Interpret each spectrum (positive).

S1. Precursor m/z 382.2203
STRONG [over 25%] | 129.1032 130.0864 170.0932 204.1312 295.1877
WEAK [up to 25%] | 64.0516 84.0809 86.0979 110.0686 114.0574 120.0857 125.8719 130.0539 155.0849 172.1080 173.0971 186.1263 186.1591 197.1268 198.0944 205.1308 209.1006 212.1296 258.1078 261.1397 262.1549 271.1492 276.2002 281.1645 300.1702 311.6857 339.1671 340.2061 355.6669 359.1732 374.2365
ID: Fragments with one fitting formula: 155.0849 C12H11+, 84.0809 C5H10N+. Eluted at 2.6 min.

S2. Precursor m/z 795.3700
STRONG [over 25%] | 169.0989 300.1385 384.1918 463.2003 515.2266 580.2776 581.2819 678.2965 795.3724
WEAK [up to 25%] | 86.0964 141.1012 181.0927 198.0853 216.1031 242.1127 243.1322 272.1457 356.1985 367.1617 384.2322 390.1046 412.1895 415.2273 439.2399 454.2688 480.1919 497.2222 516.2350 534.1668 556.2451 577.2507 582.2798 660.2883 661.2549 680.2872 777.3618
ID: Neutral losses: H2O to 777.3618. Fragments with one fitting formula: 86.0964 C5H12N+. Eluted at 3.6 min.

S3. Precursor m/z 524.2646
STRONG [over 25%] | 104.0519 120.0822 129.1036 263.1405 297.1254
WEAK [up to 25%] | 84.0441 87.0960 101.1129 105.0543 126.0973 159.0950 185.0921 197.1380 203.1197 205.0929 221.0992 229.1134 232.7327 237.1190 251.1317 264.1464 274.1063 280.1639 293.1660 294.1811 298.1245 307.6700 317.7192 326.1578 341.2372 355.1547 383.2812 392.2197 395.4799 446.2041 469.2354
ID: Neutral losses: C5H8O4 to 392.2197. Fragments with one fitting formula: 84.0441 C4H6NO+. Eluted at 4.5 min.

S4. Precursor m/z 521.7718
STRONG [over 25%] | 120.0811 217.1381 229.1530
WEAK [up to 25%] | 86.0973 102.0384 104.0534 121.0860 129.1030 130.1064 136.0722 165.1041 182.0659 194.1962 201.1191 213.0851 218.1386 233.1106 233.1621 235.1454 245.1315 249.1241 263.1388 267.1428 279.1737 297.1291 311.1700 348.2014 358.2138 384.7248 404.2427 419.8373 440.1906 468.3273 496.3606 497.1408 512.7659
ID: Fragments with one fitting formula: 129.1030 C6H13N2O+, 120.0811 C8H10N+, 86.0973 C5H12N+. Eluted at 4.5 min.

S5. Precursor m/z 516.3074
STRONG [over 25%] | 184.0739 [C5H15NO4P+]
WEAK [up to 25%] | 84.0725 95.0830 102.0625 103.1196 104.1055 125.0005 [C2H6O4P+] 146.9852 163.1458 184.1036 185.1624 195.1058 200.9983 201.1212 207.0018 217.0625 [C9H14O4P+] 238.1146 272.2961 [C17H38NO+] 279.0852 285.7999 286.3109 [C18H40NO+] 289.1838 302.1684 305.2480 [C20H33O2+] 307.2274 [C19H31O3+] 311.2486 319.1843 320.1866 [C18H26NO4+] 324.1004 337.2830 339.2060 [C19H32O3P+] 381.6819 393.1217 437.1972 457.2299 459.2472 [C23H40O7P+]
ID: Ion formula probably C26H47NO7P+. Class: Glycerophospholipids. (p = 0.57). Eluted at 6.4 min.

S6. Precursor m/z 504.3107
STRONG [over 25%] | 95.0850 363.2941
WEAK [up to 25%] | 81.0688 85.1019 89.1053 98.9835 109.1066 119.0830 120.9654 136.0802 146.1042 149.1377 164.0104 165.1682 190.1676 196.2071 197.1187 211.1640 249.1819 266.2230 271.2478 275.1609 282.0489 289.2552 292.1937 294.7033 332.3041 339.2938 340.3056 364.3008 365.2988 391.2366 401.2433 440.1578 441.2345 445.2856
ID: Fragments with one fitting formula: 95.0850 C7H11+, 85.1019 C6H13+. Eluted at 6.7 min.

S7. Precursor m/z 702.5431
STRONG [over 25%] | 184.0746 [C12H10NO+] 337.2760 [C24H35N+•] 339.2886 [C21H39O3+]
WEAK [up to 25%] | 109.1065 111.1215 133.1006 [C10H13+] 135.0839 139.9731 [CH3NO5P+] 165.1681 173.1015 177.1646 [C13H21+] 185.0786 204.0922 237.1249 [C10H22O4P+] 264.2608 265.2507 [C18H33O+] 266.2881 275.9395 280.2715 293.1763 306.8618 311.2719 [C23H35+] 340.2944 349.1110 362.2352 364.2657 392.2986 397.2592 401.2391 422.2155 423.1881 452.2629 485.2611 487.2887 505.2623 544.3309
ID: Ion formula probably C39H77NO7P+. Class: Glycerophospholipids. (p = 0.57). Eluted at 6.9 min.

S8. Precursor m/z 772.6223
STRONG [over 25%] | 184.0750 [C12H10NO+]
WEAK [up to 25%] | 62.0471 104.1079 [C5H14NO+] 111.0923 125.0000 [C2H6O4P+] 136.0803 158.9209 167.9826 168.0728 169.0949 184.0175 184.1227 185.0780 186.0808 204.0895 215.1371 235.1108 [C17H15O+] 239.1313 348.2984 374.2471 378.2262 392.1848 401.1678 415.1671 421.2443 467.2231 471.1542 482.3651 502.2785 545.3573 [C29H54O7P+] 548.5417 [C36H70NO2+] 550.1631 603.5426 629.5794 769.5864 772.6151 [C44H87NO7P+ (precursor)]
ID: Ion C44H87NO7P+, likely [M+H]+ of C44H86NO7P; structure open. (p = 0.83). Eluted at 7.0 min.

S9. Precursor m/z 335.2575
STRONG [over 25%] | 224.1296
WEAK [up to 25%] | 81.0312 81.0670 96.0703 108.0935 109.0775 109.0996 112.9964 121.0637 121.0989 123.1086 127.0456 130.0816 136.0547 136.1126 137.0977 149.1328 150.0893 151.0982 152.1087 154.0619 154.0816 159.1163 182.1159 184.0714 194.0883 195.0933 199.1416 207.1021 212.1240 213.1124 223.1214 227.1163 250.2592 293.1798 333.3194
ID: Ion formula probably C21H35O3+. Much of the strong signal is not assigned to this ion. Eluted at 8.1 min.

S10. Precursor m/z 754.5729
STRONG [over 25%] | 184.0748 [C12H10NO+] 337.2760 [C24H35N+•] 363.2871 [C23H39O3+] 392.2942
WEAK [up to 25%] | 83.0858 [C6H11+] 95.0889 111.1153 112.1192 113.0958 [C7H13O+] 123.1175 [C9H15+] 133.1031 138.0542 [C7H8NO2+] 193.2005 229.1099 270.0280 275.0950 279.2683 [C19H35O+] 287.2775 330.2780 [C22H36NO+] 335.2567 [C21H35O3+] 339.2881 [C21H39O3+] 340.2987 [C24H38N+] 355.2815 [C21H39O4+] 361.2783 [C26H35N+•] 362.2712 364.2912 389.3066 390.3161 [C28H40N+] 522.5073 606.5708 611.4223 612.5350 [C40H70NO3+] 613.5580 [C41H73O3+] 630.5972 631.6359 659.2842
ID: Ion formula probably C43H81NO7P+. (p = 0.57). Eluted at 8.1 min.

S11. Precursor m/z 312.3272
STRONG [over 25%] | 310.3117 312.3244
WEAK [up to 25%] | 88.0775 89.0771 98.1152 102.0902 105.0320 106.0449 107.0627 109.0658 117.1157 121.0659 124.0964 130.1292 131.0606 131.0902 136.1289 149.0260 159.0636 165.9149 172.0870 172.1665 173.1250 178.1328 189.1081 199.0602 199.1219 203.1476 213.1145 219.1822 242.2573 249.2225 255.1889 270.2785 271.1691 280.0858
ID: Ion formula probably C20H42NO+. This spectrum alone may not be enough to confirm it. Eluted at 9.6 min.

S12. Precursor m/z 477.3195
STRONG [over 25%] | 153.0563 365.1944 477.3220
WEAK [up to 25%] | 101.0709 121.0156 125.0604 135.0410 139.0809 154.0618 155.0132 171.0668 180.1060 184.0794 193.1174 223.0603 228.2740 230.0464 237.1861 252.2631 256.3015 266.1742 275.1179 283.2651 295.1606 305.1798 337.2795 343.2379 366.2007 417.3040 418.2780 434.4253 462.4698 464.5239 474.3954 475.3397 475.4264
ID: Fragments with one fitting formula: 125.0604 C7H9O2+, 101.0709 C4H9N2O+. Eluted at 9.6 min.

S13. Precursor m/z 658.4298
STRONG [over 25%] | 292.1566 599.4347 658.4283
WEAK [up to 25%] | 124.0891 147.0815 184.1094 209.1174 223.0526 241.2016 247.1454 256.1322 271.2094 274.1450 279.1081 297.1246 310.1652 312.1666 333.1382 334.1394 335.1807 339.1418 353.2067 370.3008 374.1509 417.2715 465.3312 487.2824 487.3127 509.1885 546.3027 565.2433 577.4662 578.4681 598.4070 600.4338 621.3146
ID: Neutral losses: C2H4O2 to 598.4070. Eluted at 9.9 min.

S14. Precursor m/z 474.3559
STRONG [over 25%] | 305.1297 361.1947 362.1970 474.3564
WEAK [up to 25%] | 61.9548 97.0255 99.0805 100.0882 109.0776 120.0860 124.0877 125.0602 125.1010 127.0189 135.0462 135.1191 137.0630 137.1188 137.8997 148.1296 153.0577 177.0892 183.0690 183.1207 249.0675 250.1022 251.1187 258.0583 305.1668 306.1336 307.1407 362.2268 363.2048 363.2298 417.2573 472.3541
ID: Fragments with one fitting formula: 125.0602 C7H9O2+. Eluted at 9.9 min.

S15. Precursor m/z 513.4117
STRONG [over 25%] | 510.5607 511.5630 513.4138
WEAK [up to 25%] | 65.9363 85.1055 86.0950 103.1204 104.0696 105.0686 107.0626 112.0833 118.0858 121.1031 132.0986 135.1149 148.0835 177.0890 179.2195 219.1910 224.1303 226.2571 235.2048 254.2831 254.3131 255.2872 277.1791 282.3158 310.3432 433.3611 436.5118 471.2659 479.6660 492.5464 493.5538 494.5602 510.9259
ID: Fragments with one fitting formula: 118.0858 C5H12NO2+, 104.0696 C4H10NO2+. Eluted at 10.2 min.

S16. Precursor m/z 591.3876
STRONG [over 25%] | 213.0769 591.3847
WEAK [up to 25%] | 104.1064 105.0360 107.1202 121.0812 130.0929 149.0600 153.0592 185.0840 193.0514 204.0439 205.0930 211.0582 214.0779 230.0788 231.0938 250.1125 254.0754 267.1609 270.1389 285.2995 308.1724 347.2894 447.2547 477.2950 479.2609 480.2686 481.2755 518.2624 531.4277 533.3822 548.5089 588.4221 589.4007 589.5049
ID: Fragments with one fitting formula: 104.1064 C5H14NO+. Eluted at 10.2 min.

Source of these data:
Species named by the depositors: Pseudomonas aeruginosa group
MS platform: maXis
Health: cystic fibrosis
Material: sputum (uncultured)
Title: WinCF pH Experiments
